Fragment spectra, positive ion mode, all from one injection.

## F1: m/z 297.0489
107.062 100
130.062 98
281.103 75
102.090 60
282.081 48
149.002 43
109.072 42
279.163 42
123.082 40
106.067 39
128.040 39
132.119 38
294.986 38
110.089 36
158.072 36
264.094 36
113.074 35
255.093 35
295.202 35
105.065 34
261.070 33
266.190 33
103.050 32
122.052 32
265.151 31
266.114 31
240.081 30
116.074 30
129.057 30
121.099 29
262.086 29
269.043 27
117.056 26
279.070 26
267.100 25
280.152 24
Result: Losses from the precursor: HCl to 261.070. Observed at 6.0 min.

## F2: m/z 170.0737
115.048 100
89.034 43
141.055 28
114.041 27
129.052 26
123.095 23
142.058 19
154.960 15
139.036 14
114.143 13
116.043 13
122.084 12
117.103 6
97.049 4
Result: No confident match or formula. Observed at 5.8 min.

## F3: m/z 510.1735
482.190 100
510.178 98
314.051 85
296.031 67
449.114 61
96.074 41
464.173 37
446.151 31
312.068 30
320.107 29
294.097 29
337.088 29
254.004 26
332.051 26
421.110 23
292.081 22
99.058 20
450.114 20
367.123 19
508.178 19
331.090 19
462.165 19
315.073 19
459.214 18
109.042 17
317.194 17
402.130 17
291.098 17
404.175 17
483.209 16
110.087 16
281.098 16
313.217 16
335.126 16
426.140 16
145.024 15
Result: Losses from the precursor: CH4S to 462.165, CH2O2 + H2O to 446.151. Observed at 6.0 min.

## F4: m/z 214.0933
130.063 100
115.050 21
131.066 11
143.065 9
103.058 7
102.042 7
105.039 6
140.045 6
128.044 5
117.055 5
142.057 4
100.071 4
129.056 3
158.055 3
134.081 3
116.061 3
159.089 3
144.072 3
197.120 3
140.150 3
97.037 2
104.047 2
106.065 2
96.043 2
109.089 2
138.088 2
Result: Not annotated. Observed at 5.7 min.

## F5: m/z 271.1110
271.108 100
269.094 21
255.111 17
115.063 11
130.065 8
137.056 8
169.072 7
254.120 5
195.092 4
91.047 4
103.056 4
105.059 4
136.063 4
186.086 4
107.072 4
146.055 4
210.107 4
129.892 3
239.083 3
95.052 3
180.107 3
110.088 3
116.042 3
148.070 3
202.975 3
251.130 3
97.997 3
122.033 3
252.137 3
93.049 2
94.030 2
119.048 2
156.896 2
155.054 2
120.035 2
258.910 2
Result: Losses from the precursor: CH4O to 239.083, C6H12O6 to 91.047. Observed at 5.9 min.

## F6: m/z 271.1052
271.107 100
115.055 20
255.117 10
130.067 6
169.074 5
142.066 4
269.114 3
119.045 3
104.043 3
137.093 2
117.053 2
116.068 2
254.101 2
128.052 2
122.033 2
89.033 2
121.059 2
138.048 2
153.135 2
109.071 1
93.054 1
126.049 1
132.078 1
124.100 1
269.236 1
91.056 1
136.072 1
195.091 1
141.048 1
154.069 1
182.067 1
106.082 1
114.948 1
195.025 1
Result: Small ions: 117.053 C5H9O3+, 93.054 C3H9O3+. Observed at 6.0 min.

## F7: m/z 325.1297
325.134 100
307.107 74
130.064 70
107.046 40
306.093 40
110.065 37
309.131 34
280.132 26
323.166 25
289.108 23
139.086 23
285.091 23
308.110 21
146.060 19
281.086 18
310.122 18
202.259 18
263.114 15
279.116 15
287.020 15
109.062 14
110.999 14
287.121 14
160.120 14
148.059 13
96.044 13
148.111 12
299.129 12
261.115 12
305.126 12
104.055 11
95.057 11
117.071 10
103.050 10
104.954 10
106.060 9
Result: Losses from the precursor: 2 H2O to 289.108, CH2O2 + H2O to 261.115. Observed at 5.8 min.

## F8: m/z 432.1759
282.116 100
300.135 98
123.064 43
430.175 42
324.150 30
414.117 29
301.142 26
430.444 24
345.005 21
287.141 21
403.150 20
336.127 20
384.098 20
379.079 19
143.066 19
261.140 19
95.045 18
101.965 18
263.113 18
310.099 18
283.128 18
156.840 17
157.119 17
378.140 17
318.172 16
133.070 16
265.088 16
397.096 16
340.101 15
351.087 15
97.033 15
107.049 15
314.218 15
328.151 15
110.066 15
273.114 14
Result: Losses from the precursor: 3 H2O to 378.140, C5H8O4 to 300.135. Formula candidates: C21H26N3O7+ 0.10. Observed at 5.7 min.

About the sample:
Source: Bacteria (unidentified marine isolate)
Instrument: micrOTOF-Q II
Study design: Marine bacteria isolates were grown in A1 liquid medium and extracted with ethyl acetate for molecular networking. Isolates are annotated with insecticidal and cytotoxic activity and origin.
Extract: ethyl acetate
Medium: A1 liquid medium
Insecticidal activity class: C
Method: C18 reverse phase, ESI positive, micrOTOF-Q II
Material: bacterial culture extract
Title: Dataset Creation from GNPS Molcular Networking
Keywords: Marine, Bacteria
